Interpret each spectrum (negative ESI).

{"id": "S1", "charge": "1-", "parentMz": 1233.7390, "ms2": {"78.9581": [0.24, "O3P-"],"96.9686": [0.05, "H2O4P-"],"99.9816": 0.03,"152.9951": [1.00, "C3H6O5P-"],"171.0055": [0.05, "C3H8O6P-"],"262.8149": 0.04,"279.2329": [0.60, "C18H31O2-"],"327.2330": [0.10, "C22H31O2-"],"415.2250": [0.24, "C21H36O6P-"],"433.2362": [0.49, "C21H38O7P-"],"481.2350": [0.10, "C25H38O7P-"],"489.2637": [0.05, "C31H37O5-"],"695.4645": 0.09,"724.8856": 0.04,"743.4679": 0.22,"790.4868": 0.04,"1233.7369": [0.47, "C67H111O16P2- precursor"]}}
Interpretation: C67H111O16P2-; most likely C67H112O16P2 as [M-H]-. No structure assigned. Elutes at 10.5 min. CE 25.
Structure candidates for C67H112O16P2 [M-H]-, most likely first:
  CCC=CCC=CCC=CCC=CCC=CCC=CCCC(=O)OCC(O)COP(=O)(O)OCC(O)COP(=O)(O)OCC(COC(=O)CCCCCCCC=CCC=CCCCCC)OC(=O)CCCCCCCC=CCC=CCCCCC (0.18)
  other (0.82)

{"id": "S2", "charge": "1-", "parentMz": 271.2281, "ms2": {"83.9264": 0.03,"225.2217": [0.06, "C15H29O- loss of CH2O2"],"271.2276": [1.00, "C16H31O3- precursor"]}}
Interpretation: Ion formula C16H31O3-; adduct and structure open. This scan alone may not settle the call. Elutes at 10.5 min. CE 25.

{"id": "S3", "charge": "1-", "parentMz": 818.5671, "ms2": {"78.9580": [0.04, "O3P-"],"90.9516": 0.03,"140.0112": [0.06, "C2H7NO4P-"],"168.0434": [0.06, "C4H11NO4P-"],"196.0376": [0.06, "C5H11NO5P-"],"231.2126": 0.03,"255.2325": [0.23, "C16H31O2-"],"256.2357": 0.03,"257.1690": 0.03,"267.2327": [0.14, "C17H31O2-"],"269.2486": [0.29, "C17H33O2-"],"279.2327": 0.03,"281.2485": [0.89, "C18H33O2-"],"282.2528": 0.09,"283.2656": 0.54,"285.2588": [0.21, "C21H33-"],"295.2646": [0.28, "C19H35O2-"],"301.2391": [0.05, "C17H33O4-"],"303.2323": [0.10, "C20H31O2-"],"309.2795": [0.55, "C20H37O2-"],"311.2753": 0.10,"324.2618": 0.03,"327.2337": [0.12, "C22H31O2-"],"329.2488": [1.00, "C22H33O2-"],"331.2643": [0.14, "C22H35O2-"],"355.2645": [0.72, "C24H35O2-"],"408.1582": 0.03,"480.3087": [0.09, "C23H47NO7P-"],"494.3283": [0.06, "C31H44NO4-"],"506.3270": 0.15,"508.3419": 0.03,"750.5468": 0.13,"758.5749": 0.94,"786.3990": 0.04,"818.5723": [0.76, "C47H81NO8P- precursor"]}}
Interpretation: A weak lead: PE 42:6, C47H82NO8P, [M-H]-. Elutes at 10.5 min. CE 25.

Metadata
Mass spectrometer: Thermo Q Exactive Plus Orbitrap
Sample: method: negative mode, reversed phase C18; run type: pooled QC; material: Liver; chromatography: Reversed phase; ACQUITY UPLC CSH C18 (100 x 2.1mm,1.7um)
Study: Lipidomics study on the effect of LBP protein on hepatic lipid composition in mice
